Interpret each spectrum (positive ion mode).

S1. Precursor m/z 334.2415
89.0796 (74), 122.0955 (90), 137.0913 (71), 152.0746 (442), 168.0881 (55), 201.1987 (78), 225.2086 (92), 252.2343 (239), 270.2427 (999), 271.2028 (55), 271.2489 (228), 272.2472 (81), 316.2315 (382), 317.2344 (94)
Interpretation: Precursor loses H2O to 316.2315. Fragments with one fitting formula: 122.0955 C8H12N+. tR 3.7 min.

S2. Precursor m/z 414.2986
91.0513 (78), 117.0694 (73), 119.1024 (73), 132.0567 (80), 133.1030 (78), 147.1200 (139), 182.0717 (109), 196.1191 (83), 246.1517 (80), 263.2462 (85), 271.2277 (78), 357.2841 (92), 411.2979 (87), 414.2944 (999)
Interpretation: Best ion formula, uncertain: C24H41NNaO3+. This ion alone may not settle the call. tR 3.8 min.

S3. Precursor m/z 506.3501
102.0513 (96), 130.0512 (104), 135.1183 (98), 143.0865 (73), 148.0592 (508, C5H10NO4+), 154.0834 (67), 250.1802 (96, C15H24NO2+), 323.2587 (76), 341.2861 (164), 439.3254 (65), 488.3363 (999, C29H46NO5+ loss of H2O), 489.3410 (233), 496.7729 (64), 503.3641 (113)
Interpretation: [M+H]+ of C29H47NO6; best candidate, uncertain: glutamylolithocholic acid, CC(CCC(=O)NC(CCC(=O)O)C(=O)O)C1CCC2C3CCC4CC(O)CCC4(C)C3CCC12C. Class: Steroids and steroid derivatives. A better scan would help confirm this. tR 4.2 min.
Chance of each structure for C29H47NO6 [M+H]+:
0.59 glutamylolithocholic acid, CC(CCC(=O)NC(CCC(=O)O)C(=O)O)C1CCC2C3CCC4CC(O)CCC4(C)C3CCC12C
0.41 something else

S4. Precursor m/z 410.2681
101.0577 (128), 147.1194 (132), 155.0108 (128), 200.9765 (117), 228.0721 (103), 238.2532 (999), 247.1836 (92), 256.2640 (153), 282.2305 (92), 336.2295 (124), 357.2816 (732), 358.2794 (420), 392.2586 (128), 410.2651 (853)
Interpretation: Best ion formula, uncertain: C19H41NO6P+. A better scan would help confirm this. tR 4.2 min.

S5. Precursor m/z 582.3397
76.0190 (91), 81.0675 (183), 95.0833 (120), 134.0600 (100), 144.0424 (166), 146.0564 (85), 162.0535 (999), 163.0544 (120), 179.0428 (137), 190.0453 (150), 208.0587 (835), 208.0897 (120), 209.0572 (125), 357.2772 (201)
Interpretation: No annotation. tR 4.7 min.

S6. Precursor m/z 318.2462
83.0854 (73, C6H11+), 91.0407 (61), 95.0900 (63), 101.0399 (83, C5H9S+), 118.0675 (229, C5H12NS+), 120.0648 (71), 136.0779 (841, C5H14NOS+), 183.1742 (73, C12H23O+), 270.2408 (821, C16H32NO2+ loss of CH4S), 300.1934 (110), 300.2328 (999, C17H34NOS+ loss of H2O), 301.2381 (303), 302.2331 (95), 318.2451 (478, C17H36NO2S+ (precursor))
Interpretation: Best ion formula, uncertain: C17H36NO2S+. tR 4.8 min.

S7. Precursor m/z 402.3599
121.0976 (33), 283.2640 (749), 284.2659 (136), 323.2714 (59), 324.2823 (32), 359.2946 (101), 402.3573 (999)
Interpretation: Best ion formula, uncertain: C23H48NO4+. A better scan would help confirm this. tR 5.2 min.

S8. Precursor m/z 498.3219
87.0424 (85, C4H7O2+), 95.0842 (259, C7H11+), 98.9806 (404), 116.9949 (124), 119.0823 (98), 124.0385 (999, C6H6NO2+), 144.9532 (80), 147.1113 (85), 155.0085 (575), 173.0220 (274), 229.0478 (277, C13H9O4+), 439.1468 (114), 464.2759 (91, C29H38NO4+ loss of CH6O), 498.3189 (303, C30H44NO5+ (precursor))
Interpretation: C30H44NO5+; most likely C30H43NO5 as [M+H]+. No structure assigned. A better scan would help confirm this. tR 5.3 min.
Chance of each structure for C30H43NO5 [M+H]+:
0.06 CC(CCC(=O)O)C1CCC2C3C(O)CC4CC(OC(=O)c5ccncc5)CCC4(C)C3CCC12C (in silico)
0.04 CC(CCC(=O)O)C1CCC2C3C(O)CC4CC(OC(=O)c5cccnc5)CCC4(C)C3CCC12C (in silico)
0.90 something else

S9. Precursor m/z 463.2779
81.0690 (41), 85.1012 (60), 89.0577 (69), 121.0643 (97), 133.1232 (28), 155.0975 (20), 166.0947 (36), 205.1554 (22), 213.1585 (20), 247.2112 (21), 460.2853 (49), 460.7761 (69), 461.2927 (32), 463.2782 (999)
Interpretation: Fragments with one fitting formula: 89.0577 C4H9O2+, 85.1012 C6H13+, 81.0690 C6H9+. tR 5.4 min.

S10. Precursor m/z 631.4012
85.1001 (137, C6H13+), 87.0428 (459, C4H7O2+), 89.0568 (274), 103.0369 (999, C4H7O3+), 121.0609 (208), 131.0622 (122), 133.0839 (137, C6H13O3+), 147.0688 (347), 176.0968 (174), 209.1155 (139, C12H17O3+), 247.2010 (298), 253.1404 (148, C14H21O4+), 279.1413 (129, C12H23O7+), 291.2312 (350, C19H31O2+)
Interpretation: Best ion formula, uncertain: C33H59O11+. tR 5.4 min.

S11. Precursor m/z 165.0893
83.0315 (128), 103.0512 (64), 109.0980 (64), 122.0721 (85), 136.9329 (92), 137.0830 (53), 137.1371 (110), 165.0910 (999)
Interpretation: Best ion formula, uncertain: C10H13O2+. May be an in-source fragment. tR 5.7 min.

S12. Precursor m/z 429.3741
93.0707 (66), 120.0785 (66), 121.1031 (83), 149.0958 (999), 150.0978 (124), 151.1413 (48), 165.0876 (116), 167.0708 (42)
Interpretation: Ranked ion formulas (unconfirmed): C29H49O2+ 0.10. Fragments with one fitting formula: 149.0958 C10H13O+. tR 7.0 min.

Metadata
Organism or sample type: Homo sapiens
Instrument: maXis
Method: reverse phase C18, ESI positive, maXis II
Extract: methanol-water (1:1)
Clinical group: healthy
Material: feces
Data set: twin study
MassIVE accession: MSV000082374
